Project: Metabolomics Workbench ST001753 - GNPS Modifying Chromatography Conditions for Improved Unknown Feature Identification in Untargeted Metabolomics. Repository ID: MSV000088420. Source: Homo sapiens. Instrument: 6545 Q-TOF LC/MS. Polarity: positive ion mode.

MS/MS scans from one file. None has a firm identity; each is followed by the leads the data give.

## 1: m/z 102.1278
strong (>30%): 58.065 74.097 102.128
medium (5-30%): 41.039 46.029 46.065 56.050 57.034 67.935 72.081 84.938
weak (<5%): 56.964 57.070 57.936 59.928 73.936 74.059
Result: Likely Triethylamine, CCN(CC)CC (C6H15N, [M+H]+). (p = 0.78).
Possible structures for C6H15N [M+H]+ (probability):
- Triethylamine, CCN(CC)CC 0.78
- none of these 0.22

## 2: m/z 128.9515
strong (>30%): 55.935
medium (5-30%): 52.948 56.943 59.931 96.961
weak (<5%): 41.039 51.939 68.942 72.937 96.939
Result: Reads as inorganic or metal-containing ion. (p = 0.80)

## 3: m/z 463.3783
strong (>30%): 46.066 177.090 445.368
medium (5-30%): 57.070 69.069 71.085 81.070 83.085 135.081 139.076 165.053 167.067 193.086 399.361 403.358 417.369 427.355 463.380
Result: Ion formula probably C29H51O4+. (p = 0.83).
Possible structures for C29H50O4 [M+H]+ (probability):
- Alpha-Tocospiro A, CC(=O)C1(O)C(C)=C(C)C(=O)C12CCC(C)(CCCC(C)CCCC(C)CCCC(C)C)O2 0.31
- CC(=O)C12OC(C)(CCCC(C)CCCC(C)CCCC(C)C)CCC1(O)C(=O)C(C)=C2C 0.11
- CC1=C(C)C(=O)C2(CCC(C)(O)CCCC(C)CCCC(C)CCCC(C)C)OC2(C)C1=O 0.05
- CC1=C2CCC(C)(CCCC(C)CCCC(C)CCCC(C)C)OC23OC3(C)C(C)(O)C1=O 0.04
- CC1=C(C)C(=O)C2(CCC(C)(CCCC(C)CCCC(C)CCCC(C)C)O2)C(C)(O)C1=O 0.04
- none of these 0.45

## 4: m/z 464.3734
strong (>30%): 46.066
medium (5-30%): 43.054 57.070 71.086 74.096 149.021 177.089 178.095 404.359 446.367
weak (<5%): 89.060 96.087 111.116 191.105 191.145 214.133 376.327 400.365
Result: By mass alone: 74.096 C4H12N+, 57.070 C4H9+, 46.066 C2H8N+, 43.054 C3H7+.

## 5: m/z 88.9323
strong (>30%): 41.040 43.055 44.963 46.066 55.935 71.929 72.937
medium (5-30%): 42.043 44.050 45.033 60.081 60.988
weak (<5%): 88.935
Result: Likely iron adduct ion: FeHO2+. (p = 0.97)

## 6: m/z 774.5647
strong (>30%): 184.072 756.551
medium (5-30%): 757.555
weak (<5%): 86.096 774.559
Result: Likely formula C42H80NO9P ([M+H]+, ion C42H81NO9P+). (p = 0.79)

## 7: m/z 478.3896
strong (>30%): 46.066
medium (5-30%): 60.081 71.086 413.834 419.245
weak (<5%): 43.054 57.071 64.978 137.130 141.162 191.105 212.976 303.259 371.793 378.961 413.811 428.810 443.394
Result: Ranked ion formulas (unconfirmed): C29H52NO4+ (34% of fragment height). By mass alone: 60.081 C3H10N+, 46.066 C2H8N+.

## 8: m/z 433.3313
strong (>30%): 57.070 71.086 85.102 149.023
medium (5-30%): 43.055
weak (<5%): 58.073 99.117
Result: Likely formula C27H44O4 ([M+H]+, ion C27H45O4+). (p = 0.91).
Possible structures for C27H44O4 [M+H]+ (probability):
- CC(C)CCCCCCCOC(=O)c1ccccc1C(=O)OCCCCCCC(C)C 0.14
- 2-O-decyl 1-O-nonyl benzene-1,2-dicarboxylate, CCCCCCCCCCOC(=O)c1ccccc1C(=O)OCCCCCCCCC 0.09
- none of these 0.77
